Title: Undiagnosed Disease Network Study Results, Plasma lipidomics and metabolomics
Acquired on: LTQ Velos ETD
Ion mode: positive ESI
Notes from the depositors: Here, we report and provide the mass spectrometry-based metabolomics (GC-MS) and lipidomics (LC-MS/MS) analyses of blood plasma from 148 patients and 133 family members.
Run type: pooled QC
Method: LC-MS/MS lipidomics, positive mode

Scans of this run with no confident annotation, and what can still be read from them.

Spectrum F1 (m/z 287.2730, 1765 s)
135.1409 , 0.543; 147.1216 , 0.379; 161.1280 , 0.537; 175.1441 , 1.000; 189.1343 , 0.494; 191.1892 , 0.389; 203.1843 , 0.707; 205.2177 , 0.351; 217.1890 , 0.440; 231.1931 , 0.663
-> Ion formula C21H35+; adduct and structure open. A better scan would help confirm this. Much of the strong signal is not assigned to this ion.

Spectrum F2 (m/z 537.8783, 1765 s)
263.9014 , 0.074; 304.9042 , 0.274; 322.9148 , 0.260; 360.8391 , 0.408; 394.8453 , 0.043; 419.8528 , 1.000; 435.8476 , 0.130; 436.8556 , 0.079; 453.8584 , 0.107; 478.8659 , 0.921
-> Likely inorganic or metal-containing ion.

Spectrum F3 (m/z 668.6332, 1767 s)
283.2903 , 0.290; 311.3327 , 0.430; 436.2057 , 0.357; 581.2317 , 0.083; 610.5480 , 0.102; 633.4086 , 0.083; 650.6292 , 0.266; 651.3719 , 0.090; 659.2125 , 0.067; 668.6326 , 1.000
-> Ion formula probably C45H82NO2+.

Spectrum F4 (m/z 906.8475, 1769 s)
577.6217 , 0.121; 579.6069 , 0.049 = C39H79O2+; 605.6979 , 1.000 = C43H89+; 607.5861 , 0.482; 633.6383 , 0.180; 889.8885 , 0.071
-> C57H112NO6+; most likely C57H108O6 as [M+NH4]+. No structure assigned. A better scan would help confirm this.

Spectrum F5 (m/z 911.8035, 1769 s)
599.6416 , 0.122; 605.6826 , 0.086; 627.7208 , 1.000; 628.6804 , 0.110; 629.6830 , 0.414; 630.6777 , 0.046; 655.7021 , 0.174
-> Ion formula C57H108NaO6+; adduct and structure open. A better scan would help confirm this.

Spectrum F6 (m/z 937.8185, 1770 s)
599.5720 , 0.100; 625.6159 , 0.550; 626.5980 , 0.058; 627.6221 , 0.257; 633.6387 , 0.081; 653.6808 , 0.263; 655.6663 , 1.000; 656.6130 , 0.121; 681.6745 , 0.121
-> Ion formula C59H110NaO6+; adduct and structure open. A better scan would help confirm this.

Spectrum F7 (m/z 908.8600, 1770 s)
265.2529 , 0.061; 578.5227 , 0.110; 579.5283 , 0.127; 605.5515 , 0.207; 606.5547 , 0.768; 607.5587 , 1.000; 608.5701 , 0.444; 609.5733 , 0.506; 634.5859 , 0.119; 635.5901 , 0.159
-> Ion formula C57H114NO6+; adduct and structure open. A better scan would help confirm this.

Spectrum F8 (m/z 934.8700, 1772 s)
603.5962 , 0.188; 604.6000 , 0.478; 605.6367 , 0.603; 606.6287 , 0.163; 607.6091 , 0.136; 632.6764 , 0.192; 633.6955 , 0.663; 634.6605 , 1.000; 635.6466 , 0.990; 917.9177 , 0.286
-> Ion formula probably C59H114NO6+. The selected precursor is its M+2 isotope peak.

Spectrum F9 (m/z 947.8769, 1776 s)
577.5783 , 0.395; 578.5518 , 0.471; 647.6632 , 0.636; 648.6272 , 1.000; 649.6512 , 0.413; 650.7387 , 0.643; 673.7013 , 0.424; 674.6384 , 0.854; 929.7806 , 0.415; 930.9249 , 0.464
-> Ion formula probably C59H115N2O6+. A better scan would help confirm this.

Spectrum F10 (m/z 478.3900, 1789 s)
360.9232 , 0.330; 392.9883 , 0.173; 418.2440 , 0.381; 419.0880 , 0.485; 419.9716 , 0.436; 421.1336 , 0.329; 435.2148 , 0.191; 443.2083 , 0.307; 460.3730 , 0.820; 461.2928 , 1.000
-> Ion formula probably C29H52NO4+. A better scan would help confirm this.

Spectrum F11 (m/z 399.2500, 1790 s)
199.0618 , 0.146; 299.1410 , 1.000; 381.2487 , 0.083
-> Ion formula C18H40O7P+; adduct and structure open. A better scan would help confirm this. Much of the strong signal is not assigned to this ion.

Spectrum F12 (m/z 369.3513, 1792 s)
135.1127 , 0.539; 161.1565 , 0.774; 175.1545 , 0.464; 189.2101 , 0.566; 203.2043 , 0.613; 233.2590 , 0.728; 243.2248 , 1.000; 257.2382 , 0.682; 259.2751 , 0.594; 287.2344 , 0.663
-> Ion formula probably C27H45+. A better scan would help confirm this. Much of the strong signal is not assigned to this ion.

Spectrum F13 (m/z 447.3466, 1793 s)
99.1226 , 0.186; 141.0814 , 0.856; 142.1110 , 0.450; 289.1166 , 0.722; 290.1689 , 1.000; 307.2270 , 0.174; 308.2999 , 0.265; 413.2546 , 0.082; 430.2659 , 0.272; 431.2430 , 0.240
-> Ion formula probably C28H47O4+. Much of the strong signal is not assigned to this ion.

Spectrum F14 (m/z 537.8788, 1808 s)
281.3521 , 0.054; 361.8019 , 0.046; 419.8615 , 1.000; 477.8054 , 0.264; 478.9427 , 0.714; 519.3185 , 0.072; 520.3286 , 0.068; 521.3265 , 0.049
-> Likely inorganic or metal-containing ion.

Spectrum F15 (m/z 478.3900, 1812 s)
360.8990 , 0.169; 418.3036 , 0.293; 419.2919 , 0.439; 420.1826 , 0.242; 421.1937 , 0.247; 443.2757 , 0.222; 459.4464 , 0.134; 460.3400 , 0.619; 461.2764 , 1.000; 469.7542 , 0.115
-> Ion formula probably C29H52NO4+. A better scan would help confirm this. Much of the strong signal is not assigned to this ion.
